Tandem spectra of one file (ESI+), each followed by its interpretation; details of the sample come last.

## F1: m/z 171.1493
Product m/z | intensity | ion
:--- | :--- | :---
55.055 | 0.34 | C4H7+
56.965 | 0.24 | 
67.055 | 0.18 | C5H7+
69.070 | 0.17 | C5H9+
70.066 | 0.18 | C4H8N+
72.045 | 0.96 | C3H6NO+ loss of C6H13N
72.081 | 0.21 | C4H10N+ loss of C5H9NO
81.070 | 0.14 | C6H9+ loss of C3H10N2O
83.086 | 0.28 | C6H11+ loss of C3H8N2O
84.045 | 0.21 | C4H6NO+ loss of C5H13N
84.081 | 0.15 | C5H10N+ loss of C4H9NO
86.060 | 0.30 | C4H8NO+ loss of C5H11N
86.097 | 0.17 | C5H12N+ loss of C4H7NO
88.953 | 0.22 | 
89.071 | 0.80 | C3H9N2O+ loss of C6H10
93.058 | 0.17 | C6H7N+•
95.086 | 0.14 | C7H11+ loss of C2H8N2O
112.076 | 0.15 | C6H10NO+ loss of C3H9N
126.091 | 0.21 | C7H12NO+ loss of C2H7N
128.951 | 0.30 | 
152.107 | 0.77 | 
171.149 | 1.00 | C9H19N2O+ precursor
ID: Likely formula C9H18N2O ([M+H]+, ion C9H19N2O+). Confidence 0.82. Retention time: 0.5 min.

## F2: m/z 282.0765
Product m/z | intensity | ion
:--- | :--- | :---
56.965 | 0.09 | 
72.938 | 0.04 | 
89.060 | 0.10 | 
98.976 | 0.07 | 
113.964 | 0.06 | 
133.086 | 0.05 | 
136.062 | 0.08 | 
150.077 | 0.06 | 
152.056 | 0.28 | 
182.060 | 0.25 | C12H8NO+
210.055 | 0.32 | C13H8NO2+ loss of C3H4O2
210.091 | 0.23 | 
211.058 | 0.05 | 
211.094 | 0.03 | 
238.086 | 0.74 | C15H12NO2+ loss of CO2
239.089 | 0.11 | 
282.075 | 1.00 | C16H12NO4+ precursor
ID: Likely formula C16H11NO4 ([M+H]+, ion C16H12NO4+). A better scan would help confirm this. Confidence 0.76. Retention time: 0.4 min.

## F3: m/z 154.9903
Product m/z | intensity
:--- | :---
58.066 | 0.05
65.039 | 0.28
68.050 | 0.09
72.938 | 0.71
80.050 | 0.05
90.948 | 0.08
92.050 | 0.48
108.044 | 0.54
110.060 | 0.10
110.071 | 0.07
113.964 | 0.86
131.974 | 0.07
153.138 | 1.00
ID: Reads as iron adduct ion (FeC4H7N2O+). A better scan would help confirm this. Confidence 0.92. Retention time: 0.5 min.

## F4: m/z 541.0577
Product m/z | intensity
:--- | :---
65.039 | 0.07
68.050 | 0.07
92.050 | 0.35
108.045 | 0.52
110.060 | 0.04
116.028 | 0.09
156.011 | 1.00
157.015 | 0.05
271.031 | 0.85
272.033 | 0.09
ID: Possibly a dimer of the ion at 271.031. Low-mass fragments fit 108.045 C6H6NO+, 92.050 C6H6N+, 68.050 C4H6N+, 65.039 C5H5+. Retention time: 0.4 min.

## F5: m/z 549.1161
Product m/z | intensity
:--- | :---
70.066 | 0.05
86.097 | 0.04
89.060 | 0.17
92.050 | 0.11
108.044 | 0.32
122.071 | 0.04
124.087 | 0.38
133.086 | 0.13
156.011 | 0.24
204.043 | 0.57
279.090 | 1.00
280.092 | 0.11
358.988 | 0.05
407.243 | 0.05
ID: Low-mass fragments fit 124.087 C6H10N3+, 108.044 C6H6NO+, 92.050 C6H6N+, 89.060 C4H9O2+. Possible markers: 89.060 (polyethylene glycol unit). Retention time: 0.4 min.

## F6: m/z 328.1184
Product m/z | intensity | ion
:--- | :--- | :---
56.965 | 0.05 | 
60.056 | 0.12 | 
60.081 | 1.00 | C3H10N+
72.081 | 0.12 | C4H10N+
89.060 | 0.08 | 
133.086 | 0.05 | 
210.055 | 0.08 | C13H8NO2+
210.091 | 0.06 | 
228.018 | 0.04 | 
238.086 | 0.23 | C15H12NO2+ loss of C3H6O3
282.075 | 0.12 | C16H12NO4+ loss of C2H6O
310.106 | 0.15 | 
328.117 | 0.14 | C18H18NO5+ precursor
ID: Best ion formula, uncertain: C18H18NO5+. A better scan would help confirm this. Confidence 0.67. Retention time: 0.4 min.

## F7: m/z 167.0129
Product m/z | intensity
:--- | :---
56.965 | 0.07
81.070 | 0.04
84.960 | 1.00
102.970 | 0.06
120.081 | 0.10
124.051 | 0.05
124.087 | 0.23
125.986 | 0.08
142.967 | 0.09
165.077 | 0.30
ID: Likely inorganic or metal-containing ion. A better scan would help confirm this. Confidence 0.78. Retention time: 0.5 min.

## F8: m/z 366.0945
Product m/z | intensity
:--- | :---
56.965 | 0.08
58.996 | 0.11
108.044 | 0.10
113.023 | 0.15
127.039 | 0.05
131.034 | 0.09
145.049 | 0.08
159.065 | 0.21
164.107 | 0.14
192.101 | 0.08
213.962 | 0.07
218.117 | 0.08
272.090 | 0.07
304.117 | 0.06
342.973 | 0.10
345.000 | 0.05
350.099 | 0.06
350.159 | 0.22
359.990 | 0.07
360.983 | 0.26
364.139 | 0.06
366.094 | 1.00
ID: Low-mass fragments fit 113.023 C5H5O3+, 108.044 C6H6NO+. Retention time: 0.5 min.

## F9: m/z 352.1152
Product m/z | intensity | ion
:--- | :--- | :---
60.045 | 0.01 | C2H6NO+
72.081 | 0.05 | C4H10N+
79.055 | 0.01 | C6H7+
92.050 | 0.01 | C6H6N+
108.044 | 0.03 | C6H6NO+
112.039 | 0.02 | C5H6NO2+
121.028 | 0.05 | C7H5O2+
156.011 | 0.01 | 
156.077 | 0.02 | 
167.034 | 0.02 | C8H7O4+
173.094 | 0.02 | C10H14NaO+
192.101 | 0.09 | C11H14NO2+
197.044 | 0.02 | C9H9O5+
205.084 | 0.02 | C10H14NaO3+
274.091 | 0.08 | 
311.080 | 0.01 | 
330.053 | 0.05 | 
334.105 | 0.08 | C18H17NNaO4+ loss of H2O
335.108 | 0.02 | 
350.158 | 0.03 | 
350.199 | 0.01 | 
352.114 | 1.00 | C18H19NNaO5+ precursor
ID: Best ion formula, uncertain: C18H19NNaO5+. Confidence 0.56. Retention time: 0.5 min.

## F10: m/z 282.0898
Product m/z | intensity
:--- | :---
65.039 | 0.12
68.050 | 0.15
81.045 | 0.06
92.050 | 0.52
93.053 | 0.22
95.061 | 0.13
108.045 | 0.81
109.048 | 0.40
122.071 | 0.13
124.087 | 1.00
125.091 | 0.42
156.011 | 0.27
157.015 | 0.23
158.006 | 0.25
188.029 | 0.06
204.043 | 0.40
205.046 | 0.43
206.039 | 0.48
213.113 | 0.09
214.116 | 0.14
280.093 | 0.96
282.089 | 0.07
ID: Losses from the precursor: C6H6 to 204.043. Low-mass fragments fit 124.087 C6H10N3+, 122.071 C6H8N3+, 108.045 C6H6NO+, 95.061 C5H7N2+, 92.050 C6H6N+, 81.045 C4H5N2+, 68.050 C4H6N+, 65.039 C5H5+. Retention time: 0.4 min.

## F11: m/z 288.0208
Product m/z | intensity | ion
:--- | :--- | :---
65.039 | 0.13 | C5H5+
68.050 | 0.10 | C4H6N+
92.050 | 0.50 | C6H6N+
93.053 | 0.07 | 
108.044 | 0.75 | C6H6NO+
109.048 | 0.11 | 
110.060 | 0.06 | C6H8NO+
132.014 | 0.09 | 
156.011 | 1.00 | C6H6NO2S+
157.015 | 0.14 | 
158.006 | 0.14 | 
288.019 | 0.04 | C10H11ClN3O3S+ precursor
ID: Tentatively Cc1onc(NS(=O)(=O)c2ccc(N)cc2)c1Cl or a related isomer (C10H10ClN3O3S, [M+H]+). Confidence 0.52. Retention time: 0.4 min.
Structure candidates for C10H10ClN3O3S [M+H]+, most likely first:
  39% Cc1onc(NS(=O)(=O)c2ccc(N)cc2)c1Cl
  61% not listed

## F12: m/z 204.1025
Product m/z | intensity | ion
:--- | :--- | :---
85.029 | 0.03 | C4H5O2+
113.964 | 0.05 | 
176.107 | 0.67 | C11H14NO+ loss of CO
177.110 | 0.08 | 
204.102 | 1.00 | C12H14NO2+ precursor
ID: Likely formula C12H13NO2 ([M+H]+, ion C12H14NO2+). Likely class: Indoles and derivatives. Confidence 0.82. Retention time: 0.4 min.
Structure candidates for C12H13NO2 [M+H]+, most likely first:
  37% 1-ethyl-5-hydroxy-2-methylindole-3-carbaldehyde, CCn1c(C)c(C=O)c2cc(O)ccc21
  63% not listed

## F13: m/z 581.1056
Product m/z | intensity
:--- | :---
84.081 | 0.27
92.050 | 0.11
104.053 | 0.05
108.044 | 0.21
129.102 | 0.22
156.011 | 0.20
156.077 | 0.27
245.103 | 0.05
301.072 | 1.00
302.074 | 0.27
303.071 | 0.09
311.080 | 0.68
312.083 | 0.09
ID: Low-mass fragments fit 156.077 C6H10N3O2+, 108.044 C6H6NO+, 92.050 C6H6N+, 84.081 C5H10N+. Possible markers: 84.081 (lysine or pipecolate immonium). Retention time: 0.5 min.

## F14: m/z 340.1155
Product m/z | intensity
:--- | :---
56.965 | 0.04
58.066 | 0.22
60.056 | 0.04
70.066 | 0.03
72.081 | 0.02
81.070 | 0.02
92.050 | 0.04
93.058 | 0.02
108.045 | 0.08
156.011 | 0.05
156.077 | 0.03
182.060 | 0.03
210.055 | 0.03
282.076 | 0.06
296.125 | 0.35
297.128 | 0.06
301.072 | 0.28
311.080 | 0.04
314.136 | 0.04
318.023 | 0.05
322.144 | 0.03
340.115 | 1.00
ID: Low-mass fragments fit 156.077 C6H10N3O2+, 108.045 C6H6NO+, 92.050 C6H6N+, 81.070 C6H9+, 72.081 C4H10N+, 70.066 C4H8N+, 58.066 C3H8N+. Tentative formulas, best first: C15H14N7O3+, score 0.14. Retention time: 0.5 min.

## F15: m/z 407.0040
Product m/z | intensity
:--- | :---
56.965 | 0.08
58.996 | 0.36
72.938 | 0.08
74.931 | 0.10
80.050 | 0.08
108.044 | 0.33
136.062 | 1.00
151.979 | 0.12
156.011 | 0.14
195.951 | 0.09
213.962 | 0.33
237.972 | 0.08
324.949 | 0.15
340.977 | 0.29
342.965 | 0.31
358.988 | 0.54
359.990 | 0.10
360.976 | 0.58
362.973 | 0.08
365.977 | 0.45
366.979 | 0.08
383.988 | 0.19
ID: Likely inorganic or metal-containing ion. Confidence 0.80. Retention time: 0.4 min.

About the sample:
Mass spectrometer: Q Exactive Plus
Study design: Large intestine tissue from mice infected with Trypanosoma cruzi (acute stage) or uninfected was profiled by untargeted metabolomics. Infected mice were treated for 10 days with carnitine, benznidazole or vehicle to see how treatment changes the gut metabolome.
Sample: method: C8 reverse phase, positive mode ddMS2, Q Exactive Plus; run type: standard
Study: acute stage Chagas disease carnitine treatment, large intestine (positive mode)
